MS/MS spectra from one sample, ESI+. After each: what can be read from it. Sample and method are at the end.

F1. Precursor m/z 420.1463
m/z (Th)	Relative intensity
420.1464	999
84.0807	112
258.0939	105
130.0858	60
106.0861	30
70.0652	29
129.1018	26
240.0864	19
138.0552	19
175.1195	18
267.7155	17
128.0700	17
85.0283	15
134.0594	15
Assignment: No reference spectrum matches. No confident formula. Neutral losses: C6H10O5 to 258.0939. Low-mass fragments fit 138.0552 C7H8NO2+, 130.0858 C6H12NO2+, 129.1018 C6H13N2O+, 106.0861 C4H12NO2+, 85.0283 C4H5O2+, 84.0807 C5H10N+, 70.0652 C4H8N+. Often a marker: 84.0807 (lysine or pipecolate immonium), 70.0652 (proline immonium); isomers are possible. Eluted at 20 s.

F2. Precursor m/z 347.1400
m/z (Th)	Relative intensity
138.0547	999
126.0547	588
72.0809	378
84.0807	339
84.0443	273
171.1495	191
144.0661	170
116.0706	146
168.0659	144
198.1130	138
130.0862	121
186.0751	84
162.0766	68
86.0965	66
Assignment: Best ion formula, uncertain: C12H24N2NaO8+. This ion alone may not settle the call. Eluted at 25 s.
Peak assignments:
  198.1130: C10H16NO3+
  186.0751: C8H12NO4+
  171.1495: C9H19N2O+
  168.0659: C8H10NO3+
  162.0766: C6H12NO4+
  144.0661: C6H10NO3+
  138.0547: C7H8NO2+
  130.0862: C6H12NO2+
  126.0547: C6H8NO2+
  116.0706: C5H10NO2+
  86.0965: C5H12N+
  84.0807: C5H10N+
  84.0443: C4H6NO+
  72.0809: C4H10N+

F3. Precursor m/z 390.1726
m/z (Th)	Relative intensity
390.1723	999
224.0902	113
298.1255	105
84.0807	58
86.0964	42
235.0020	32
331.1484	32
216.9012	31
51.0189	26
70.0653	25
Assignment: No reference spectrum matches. No confident formula. Low-mass fragments fit 86.0964 C5H12N+, 84.0807 C5H10N+, 70.0653 C4H8N+. Often a marker: 86.0964 (leucine or isoleucine immonium), 84.0807 (lysine or pipecolate immonium), 70.0653 (proline immonium); isomers are possible. Eluted at 37 s.

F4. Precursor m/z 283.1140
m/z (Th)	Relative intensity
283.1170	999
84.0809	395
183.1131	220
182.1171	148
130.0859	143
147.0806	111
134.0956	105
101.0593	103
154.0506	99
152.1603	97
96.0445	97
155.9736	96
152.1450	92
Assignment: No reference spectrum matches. Candidate ion formulas, none certain: C10H23N2O3S2+, score 0.54. If right, neutral C10H22N2O3S2, [M+H]+. Under C10H23N2O3S2+: fragments: 183.1131 C9H15N2O2+, 182.1171 C10H16NO2+, 154.0506 C7H8NO3+, 147.0806 C10H11O+, 134.0956 C9H12N+, 130.0859 C6H12NO2+, 101.0593 C5H9O2+, 96.0445 C5H6NO+, 84.0809 C5H10N+. Eluted at 38 s.

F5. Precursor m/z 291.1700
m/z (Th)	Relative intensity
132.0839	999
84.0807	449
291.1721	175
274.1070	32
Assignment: Best ion formula, uncertain: C13H27N2O3S+. Eluted at 133 s.
Peak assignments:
  291.1721: C13H27N2O3S+ (precursor)
  132.0839: C6H14NS+
  84.0807: C5H10N+

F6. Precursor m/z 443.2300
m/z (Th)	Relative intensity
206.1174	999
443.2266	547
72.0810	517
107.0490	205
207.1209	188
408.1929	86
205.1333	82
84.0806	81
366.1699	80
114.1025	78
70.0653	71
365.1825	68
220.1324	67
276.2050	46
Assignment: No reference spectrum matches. No confident formula. Low-mass fragments fit 114.1025 C5H12N3+, 107.0490 C7H7O+, 84.0806 C5H10N+, 72.0810 C4H10N+, 70.0653 C4H8N+. Eluted at 167 s.

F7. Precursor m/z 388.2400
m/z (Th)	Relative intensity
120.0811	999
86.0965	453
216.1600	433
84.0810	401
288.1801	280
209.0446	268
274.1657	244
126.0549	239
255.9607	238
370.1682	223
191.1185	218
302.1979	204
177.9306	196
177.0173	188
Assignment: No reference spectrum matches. No confident formula. Low-mass fragments fit 126.0549 C6H8NO2+, 120.0811 C8H10N+, 86.0965 C5H12N+, 84.0810 C5H10N+. Often a marker: 120.0811 (phenylalanine immonium), 86.0965 (leucine or isoleucine immonium), 84.0810 (lysine or pipecolate immonium); isomers are possible. Eluted at 191 s.

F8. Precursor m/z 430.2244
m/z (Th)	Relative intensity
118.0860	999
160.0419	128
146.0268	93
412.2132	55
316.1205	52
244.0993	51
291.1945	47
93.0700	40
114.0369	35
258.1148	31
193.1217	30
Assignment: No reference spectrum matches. Candidate ion formulas, none certain: C21H36NO6S+, score 0.90. If right, neutral C21H35NO6S, [M+H]+. Under C21H36NO6S+: fragment formulas: 412.2132 C21H34NO5S+, 316.1205 C14H22NO5S+, 291.1945 C18H27O3+, 244.0993 C11H18NO3S+, 160.0419 C6H10NO2S+, 146.0268 C5H8NO2S+, 118.0860 C5H12NO2+, 93.0700 C7H9+. Eluted at 249 s.

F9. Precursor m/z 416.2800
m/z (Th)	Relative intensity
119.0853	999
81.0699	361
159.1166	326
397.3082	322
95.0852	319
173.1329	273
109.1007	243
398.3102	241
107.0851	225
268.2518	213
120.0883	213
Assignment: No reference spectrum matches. No confident formula. Low-mass fragments fit 159.1166 C12H15+, 119.0853 C9H11+, 109.1007 C8H13+, 107.0851 C8H11+, 95.0852 C7H11+, 81.0699 C6H9+. Eluted at 325 s.

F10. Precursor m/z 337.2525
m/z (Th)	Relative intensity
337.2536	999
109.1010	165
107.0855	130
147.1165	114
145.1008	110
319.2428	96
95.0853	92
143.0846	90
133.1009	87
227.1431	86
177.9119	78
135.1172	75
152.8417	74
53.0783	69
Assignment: The ion is C24H33O+. A better scan would help confirm this. Eluted at 383 s.
Peak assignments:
  337.2536: C24H33O+ (precursor)
  227.1431: C16H19O+
  147.1165: C11H15+
  145.1008: C11H13+
  143.0846: C11H11+
  135.1172: C10H15+
  133.1009: C10H13+
  109.1010: C8H13+
  107.0855: C8H11+
  95.0853: C7H11+

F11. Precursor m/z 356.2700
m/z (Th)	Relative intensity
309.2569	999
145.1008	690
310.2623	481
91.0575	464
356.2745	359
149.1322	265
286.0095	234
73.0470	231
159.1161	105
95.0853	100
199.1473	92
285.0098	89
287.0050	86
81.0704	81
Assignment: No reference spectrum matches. No confident formula. Low-mass fragments fit 159.1161 C12H15+, 149.1322 C11H17+, 145.1008 C11H13+, 95.0853 C7H11+, 81.0704 C6H9+. Eluted at 405 s.

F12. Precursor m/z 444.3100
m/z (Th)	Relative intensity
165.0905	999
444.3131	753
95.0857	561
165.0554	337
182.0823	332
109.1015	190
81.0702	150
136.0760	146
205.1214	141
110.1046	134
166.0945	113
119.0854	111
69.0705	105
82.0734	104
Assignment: A weak lead: FA 18:2 amide of tyrosine, C27H41NO4, [M+H]+. Eluted at 427 s.
Peak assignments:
  444.3131: C27H42NO4+ (precursor)
  205.1214: C13H17O2+
  165.0905: C10H13O2+
  136.0760: C8H10NO+
  119.0854: C9H11+
  109.1015: C8H13+
  95.0857: C7H11+
  81.0702: C6H9+
  69.0705: C5H9+

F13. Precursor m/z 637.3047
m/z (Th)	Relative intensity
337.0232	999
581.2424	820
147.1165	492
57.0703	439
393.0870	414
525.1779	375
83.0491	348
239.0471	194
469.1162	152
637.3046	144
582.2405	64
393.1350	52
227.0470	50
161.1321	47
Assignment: Tentatively CC(C)(C)c1ccc(OP2(=O)OCC3(CO2)COP(=O)(Oc2ccc(C(C)(C)C)cc2C(C)(C)C)OC3)c(C(C)(C)C)c1 (C33H50O8P2, [M+H]+). Class: Organic phosphoric acids and derivatives. Eluted at 484 s.
Peak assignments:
  637.3046: C33H51O8P2+ (precursor)
  581.2424: C29H43O8P2+ loss of C4H8
  525.1779: C25H35O8P2+
  469.1162: C21H27O8P2+
  393.0870: C15H23O8P2+
  337.0232: C11H15O8P2+
  239.0471: C11H12O4P+
  227.0470: C10H12O4P+
  161.1321: C12H17+
  147.1165: C11H15+
  83.0491: C5H7O+
  57.0703: C4H9+
Possible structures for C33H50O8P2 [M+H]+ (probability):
  CC(C)(C)c1ccc(OP2(=O)OCC3(CO2)COP(=O)(Oc2ccc(C(C)(C)C)cc2C(C)(C)C)OC3)c(C(C)(C)C)c1 64%
  none of these 36%

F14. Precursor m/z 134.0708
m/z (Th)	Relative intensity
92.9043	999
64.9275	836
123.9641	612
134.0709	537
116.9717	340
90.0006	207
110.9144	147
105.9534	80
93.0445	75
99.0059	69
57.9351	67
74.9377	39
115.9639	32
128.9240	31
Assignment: Reads as inorganic or metal-containing ion. Eluted at 712 s.

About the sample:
Species: Mus musculus
MS platform: Q Exactive
Study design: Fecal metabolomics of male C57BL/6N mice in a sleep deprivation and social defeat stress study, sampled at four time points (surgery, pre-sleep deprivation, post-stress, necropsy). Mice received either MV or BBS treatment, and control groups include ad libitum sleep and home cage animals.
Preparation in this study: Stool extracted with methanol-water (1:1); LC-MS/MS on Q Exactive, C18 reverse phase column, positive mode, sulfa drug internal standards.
Sleep: sleep deprivation
Latitude and longitude as deposited: 42.06 N, 87.67 W
Material: stool
Time: pre sleep deprivation
Strain: C57BL/6N
Method: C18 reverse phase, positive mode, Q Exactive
Extract: methanol-water (1:1)
Treatment: MV
Data set: ONR Primary - Stool
